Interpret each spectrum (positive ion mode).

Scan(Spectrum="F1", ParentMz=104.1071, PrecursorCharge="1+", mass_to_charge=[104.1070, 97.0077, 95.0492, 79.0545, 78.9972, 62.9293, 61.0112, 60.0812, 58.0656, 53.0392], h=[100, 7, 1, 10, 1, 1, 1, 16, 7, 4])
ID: Likely Choline, C[N+](C)(C)CCO (C5H14NO, [M]+). Likely class: Organonitrogen compounds. Observed at 0.8 min.
Ranked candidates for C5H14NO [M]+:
  Choline, C[N+](C)(C)CCO (86%)
  something else (14%)
Assigned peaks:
  104.1070 = C5H14NO+ precursor
  60.0812 = C3H10N+ protonated trimethylamine
  58.0656 = C3H8N+ dimethyliminium
  53.0392 = C4H5+ (loss of CH9NO)

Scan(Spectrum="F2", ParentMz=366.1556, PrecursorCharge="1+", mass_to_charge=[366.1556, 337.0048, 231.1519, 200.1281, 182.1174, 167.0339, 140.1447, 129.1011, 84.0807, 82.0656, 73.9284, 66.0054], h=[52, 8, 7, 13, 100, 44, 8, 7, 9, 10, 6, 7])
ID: By mass alone: 84.0807 C5H10N+, 82.0656 C5H8N+. Tentative formulas, best first: C18H24NO7+, score 0.12. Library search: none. Observed at 2.1 min.

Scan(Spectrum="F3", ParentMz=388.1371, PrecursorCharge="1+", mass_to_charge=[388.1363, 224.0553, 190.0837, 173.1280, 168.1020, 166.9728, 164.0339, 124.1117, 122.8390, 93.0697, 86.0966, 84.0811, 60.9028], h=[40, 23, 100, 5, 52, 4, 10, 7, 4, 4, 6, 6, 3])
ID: Best ion formula, uncertain: C18H23NNaO7+. This ion alone may not settle the call. Observed at 2.6 min.
Assigned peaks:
  388.1363 = C18H23NNaO7+ precursor
  224.0553 = C10H10NO5+
  190.0837 = C9H13NNaO2+
  168.1020 = C9H14NO2+
  164.0339 = C8H6NO3+
  124.1117 = C8H14N+
  86.0966 = C5H12N+
  84.0811 = C5H10N+

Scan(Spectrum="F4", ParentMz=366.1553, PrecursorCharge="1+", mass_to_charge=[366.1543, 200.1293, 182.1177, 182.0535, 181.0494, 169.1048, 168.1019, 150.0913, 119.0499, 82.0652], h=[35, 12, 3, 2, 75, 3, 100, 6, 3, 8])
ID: By mass alone: 150.0913 C9H12NO+, 82.0652 C5H8N+. No confident formula. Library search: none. Observed at 2.6 min.

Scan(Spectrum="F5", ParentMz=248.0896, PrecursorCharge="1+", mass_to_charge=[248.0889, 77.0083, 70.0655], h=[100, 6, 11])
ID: Best ion formula, uncertain: C11H15NNaO4+. This ion alone may not settle the call. Observed at 2.9 min.
Assigned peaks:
  248.0889 = C11H15NNaO4+ precursor
  70.0655 = C4H8N+

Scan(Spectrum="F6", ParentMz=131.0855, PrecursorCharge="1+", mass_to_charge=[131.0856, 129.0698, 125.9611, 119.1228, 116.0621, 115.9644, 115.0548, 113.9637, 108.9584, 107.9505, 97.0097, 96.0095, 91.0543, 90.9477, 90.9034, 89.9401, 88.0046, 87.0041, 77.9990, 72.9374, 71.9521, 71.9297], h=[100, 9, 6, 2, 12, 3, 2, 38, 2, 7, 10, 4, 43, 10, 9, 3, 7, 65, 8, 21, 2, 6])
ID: Best ion formula, uncertain: C10H11+. Observed at 6.1 min.

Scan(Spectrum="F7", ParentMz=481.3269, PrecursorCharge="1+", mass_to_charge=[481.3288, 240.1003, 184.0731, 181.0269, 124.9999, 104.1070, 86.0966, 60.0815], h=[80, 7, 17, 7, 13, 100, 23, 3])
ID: By mass alone: 104.1070 C5H14NO+, 86.0966 C5H12N+. Possible markers: 104.1070 (choline). No confident formula. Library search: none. Observed at 6.5 min.

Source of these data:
Organism: Rattus
Acquired on: Q Exactive
Preparation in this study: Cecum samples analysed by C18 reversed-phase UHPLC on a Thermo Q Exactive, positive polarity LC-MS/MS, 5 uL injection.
Material: cecum
Method: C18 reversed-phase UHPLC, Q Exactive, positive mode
Dataset: SEED - Rat Cecum
